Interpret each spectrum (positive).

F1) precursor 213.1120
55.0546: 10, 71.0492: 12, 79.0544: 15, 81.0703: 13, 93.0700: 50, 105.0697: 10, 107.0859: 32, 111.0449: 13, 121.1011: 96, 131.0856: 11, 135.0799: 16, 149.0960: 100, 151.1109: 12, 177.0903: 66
Ion C11H17O4+, likely [M+H]+ of C11H16O4; structure open.
Peaks: 177.0903 C11H13O2+; 151.1109 C10H15O+; 149.0960 C10H13O+; 135.0799 C9H11O+; 131.0856 C10H11+; 121.1011 C9H13+; 107.0859 C8H11+; 105.0697 C8H9+; 93.0700 C7H9+; 81.0703 C6H9+; 79.0544 C6H7+; 71.0492 C4H7O+; 55.0546 C4H7+

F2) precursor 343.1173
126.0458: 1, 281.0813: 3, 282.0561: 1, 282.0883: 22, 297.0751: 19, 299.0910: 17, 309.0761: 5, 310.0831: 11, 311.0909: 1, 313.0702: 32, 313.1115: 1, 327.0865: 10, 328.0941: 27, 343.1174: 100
Ion C19H19O6+, likely [M+H]+ of C19H18O6; structure open. Class: Flavonoids.
Peaks: 343.1174 C19H19O6+ (precursor); 328.0941 C18H16O6+•; 327.0865 C18H15O6+; 313.0702 C17H13O6+; 311.0909 C18H15O5+; 310.0831 C18H14O5+•; 309.0761 C18H13O5+; 299.0910 C17H15O5+; 297.0751 C17H13O5+; 282.0883 C17H14O4+•; 281.0813 C17H13O4+
Candidates for C19H18O6 [M+H]+, with the chance of each: 0.11 zapotin, COc1cccc(OC)c1-c1cc(=O)c2c(OC)c(OC)ccc2o1; 0.89 something else

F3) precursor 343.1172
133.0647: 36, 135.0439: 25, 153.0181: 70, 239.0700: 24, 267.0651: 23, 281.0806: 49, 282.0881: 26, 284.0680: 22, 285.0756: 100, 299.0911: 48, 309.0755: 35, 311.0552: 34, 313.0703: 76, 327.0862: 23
[M+H]+ of C19H18O6; best candidate, uncertain: Scutellarein tetramethyl ether, COc1ccc(-c2cc(=O)c3c(OC)c(OC)c(OC)cc3o2)cc1. Class: Flavonoids.
Peaks: 327.0862 C18H15O6+; 313.0703 C17H13O6+; 309.0755 C18H13O5+; 299.0911 C17H15O5+; 285.0756 C16H13O5+; 284.0680 C16H12O5+•; 282.0881 C17H14O4+•; 281.0806 C17H13O4+; 267.0651 C16H11O4+; 239.0700 C15H11O3+; 153.0181 C7H5O4+; 135.0439 C8H7O2+; 133.0647 C9H9O+
Candidates for C19H18O6 [M+H]+, with the chance of each: 0.55 Scutellarein tetramethyl ether, COc1ccc(-c2cc(=O)c3c(OC)c(OC)c(OC)cc3o2)cc1; 0.45 something else

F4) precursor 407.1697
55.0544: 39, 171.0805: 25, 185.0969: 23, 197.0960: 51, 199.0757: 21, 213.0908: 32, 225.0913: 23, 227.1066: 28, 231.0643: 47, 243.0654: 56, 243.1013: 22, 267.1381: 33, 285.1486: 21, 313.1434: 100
Tentative composition C21H27O8+.
Peaks: 313.1434 C19H21O4+; 285.1486 C18H21O3+; 267.1381 C18H19O2+; 243.1013 C15H15O3+; 243.0654 C14H11O4+; 231.0643 C13H11O4+; 227.1066 C15H15O2+; 225.0913 C15H13O2+; 213.0908 C14H13O2+; 199.0757 C13H11O2+; 197.0960 C14H13O+; 171.0805 C12H11O+; 55.0544 C4H7+
Candidates for C21H26O8 [M+H]+, with the chance of each: 0.40 COC1C2=C(C(=O)C3(O)OCC(C)C3(O)C2=O)C23CCCC(C)(C)C2C1OC3=O; 0.60 something else

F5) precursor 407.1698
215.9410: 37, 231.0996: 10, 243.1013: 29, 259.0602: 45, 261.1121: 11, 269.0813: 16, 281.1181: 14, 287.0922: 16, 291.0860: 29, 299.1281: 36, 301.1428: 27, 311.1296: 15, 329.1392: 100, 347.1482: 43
Ion C21H27O8+, likely [M+H]+ of C21H26O8; structure open.
Peaks: 347.1482 C19H23O6+; 301.1428 C18H21O4+; 299.1281 C18H19O4+; 291.0860 C15H15O6+; 261.1121 C15H17O4+; 259.0602 C14H11O5+; 243.1013 C15H15O3+

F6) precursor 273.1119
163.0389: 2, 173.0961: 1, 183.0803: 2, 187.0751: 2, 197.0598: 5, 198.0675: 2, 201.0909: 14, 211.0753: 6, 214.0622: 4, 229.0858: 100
[M+H]+ of C16H16O4, probably Eleutherin, COc1cccc2c1C(=O)C1=C(CC(C)OC1C)C2=O. Class: Isochromanequinones.
Peaks: 229.0858 C14H13O3+; 211.0753 C14H11O2+; 201.0909 C13H13O2+; 197.0598 C13H9O2+
Candidates for C16H16O4 [M+H]+, with the chance of each: 0.86 Eleutherin, COc1cccc2c1C(=O)C1=C(CC(C)OC1C)C2=O; 0.04 COc1cccc2c1C(=O)C1CC3OC(C)CC31C2=O; 0.10 something else

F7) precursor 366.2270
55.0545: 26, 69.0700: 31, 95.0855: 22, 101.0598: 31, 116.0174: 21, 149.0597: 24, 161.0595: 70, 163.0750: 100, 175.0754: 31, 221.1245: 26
Tentative composition C20H32NO5+.
Peaks: 175.0754 C11H11O2+; 163.0750 C10H11O2+; 161.0595 C10H9O2+; 149.0597 C9H9O2+; 101.0598 C5H9O2+; 95.0855 C7H11+; 69.0700 C5H9+; 55.0545 C4H7+

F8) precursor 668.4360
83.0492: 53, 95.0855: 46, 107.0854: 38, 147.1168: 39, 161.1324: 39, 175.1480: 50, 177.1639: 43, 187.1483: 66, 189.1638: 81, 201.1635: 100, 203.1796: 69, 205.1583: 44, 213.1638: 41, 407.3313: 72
Ion C36H62NO10+, likely [M+NH4]+ of C36H58O10; structure open. Class: Prenol lipids.
Peaks: 213.1638 C16H21+; 205.1583 C14H21O+; 203.1796 C15H23+; 201.1635 C15H21+; 189.1638 C14H21+; 187.1483 C14H19+; 177.1639 C13H21+; 175.1480 C13H19+; 161.1324 C12H17+; 147.1168 C11H15+; 107.0854 C8H11+; 95.0855 C7H11+; 83.0492 C5H7O+
Candidates for C36H58O10 [M+NH4]+, with the chance of each: 0.12 Pedunculoside, CC1CCC2(C(=O)OC3OC(CO)C(O)C(O)C3O)CCC3(C)C(=CCC4C5(C)CCC(O)C(C)(CO)C5CCC43C)C2C1(C)O; 0.07 CC1(C)CCC2(C(=O)OC3OC(CO)C(O)C(O)C3O)CCC3(C)C(=CCC4C5(C)CC(O)C(O)C(C)(C)C5CCC43C)C2C1O; 0.06 CC1(C)CCC2(C(=O)O)CCC3(C)C(=CCC4C5(C)CC(O)C(OC6OC(CO)C(O)C(O)C6O)C(C)(CO)C5CCC43C)C2C1; 0.75 something else

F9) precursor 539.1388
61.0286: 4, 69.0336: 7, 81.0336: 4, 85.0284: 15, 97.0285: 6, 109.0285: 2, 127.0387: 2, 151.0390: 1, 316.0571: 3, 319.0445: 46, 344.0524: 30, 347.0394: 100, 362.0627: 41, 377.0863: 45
Ion C24H27O14+, likely [M+H]+ of C24H26O14; structure open. Class: Flavonoids.
Peaks: 377.0863 C18H17O9+; 362.0627 C17H14O9+•; 347.0394 C16H11O9+; 344.0524 C17H12O8+•; 319.0445 C15H11O8+; 97.0285 C5H5O2+; 85.0284 C4H5O2+; 69.0336 C4H5O+
Candidates for C24H26O14 [M+H]+, with the chance of each: 0.09 Isolimocitrol 3-glucoside, COc1ccc(-c2oc3c(OC)c(O)c(OC)c(O)c3c(=O)c2OC2OC(CO)C(O)C(O)C2O)cc1O; 0.07 COc1cc(-c2oc3c(OC)c(O)c(OC)c(O)c3c(=O)c2OC2OC(CO)C(O)C(O)C2O)ccc1O; 0.84 something else

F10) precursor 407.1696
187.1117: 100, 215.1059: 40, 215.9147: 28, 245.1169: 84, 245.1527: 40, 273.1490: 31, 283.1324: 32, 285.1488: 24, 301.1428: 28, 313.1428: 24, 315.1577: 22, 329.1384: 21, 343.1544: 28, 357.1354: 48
Tentative composition C21H27O8+.
Peaks: 343.1544 C20H23O5+; 329.1384 C19H21O5+; 315.1577 C19H23O4+; 313.1428 C19H21O4+; 301.1428 C18H21O4+; 285.1488 C18H21O3+; 283.1324 C18H19O3+; 273.1490 C17H21O3+; 245.1527 C16H21O2+; 245.1169 C15H17O3+; 215.1059 C14H15O2+; 187.1117 C13H15O+
